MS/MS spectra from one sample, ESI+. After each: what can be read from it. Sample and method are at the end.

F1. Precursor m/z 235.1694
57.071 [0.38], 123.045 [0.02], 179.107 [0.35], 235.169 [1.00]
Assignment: Tentatively 3,5-Ditert-butyl-4-hydroxybenzaldehyde, CC(C)(C)c1cc(C=O)cc(C(C)(C)C)c1O or a related isomer (C15H22O2, [M+H]+). (p = 0.59). It comes off at 303 s.
Peaks:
  m/z 235.169 precursor
  m/z 179.107 C11H15O2+ (loss of C4H8)
  m/z 123.045 C7H7O2+
  m/z 57.071 C4H9+
Candidates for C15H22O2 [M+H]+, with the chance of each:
  3,5-Ditert-butyl-4-hydroxybenzaldehyde, CC(C)(C)c1cc(C=O)cc(C(C)(C)C)c1O: 0.44
  3,5-Di-tert-butylsalicylaldehyde, CC(C)(C)c1cc(C=O)c(O)c(C(C)(C)C)c1: 0.06
  something else: 0.50

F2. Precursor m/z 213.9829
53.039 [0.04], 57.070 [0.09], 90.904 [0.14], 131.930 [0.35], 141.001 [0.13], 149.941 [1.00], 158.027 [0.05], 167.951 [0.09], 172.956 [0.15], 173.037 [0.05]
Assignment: Likely inorganic or metal-containing ion. A better scan would help confirm this. (p = 0.78). It comes off at 304 s.

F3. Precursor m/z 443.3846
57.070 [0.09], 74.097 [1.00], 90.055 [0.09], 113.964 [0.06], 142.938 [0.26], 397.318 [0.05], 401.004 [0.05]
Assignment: Low-mass fragments fit 90.055 C3H8NO2+, 57.070 C4H9+. It comes off at 304 s.

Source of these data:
Organism: Bacillus subtilis
Treatment: sulfamethoxazole
Title: ChemProp2-Xenobiotic Metabolism
Keywords: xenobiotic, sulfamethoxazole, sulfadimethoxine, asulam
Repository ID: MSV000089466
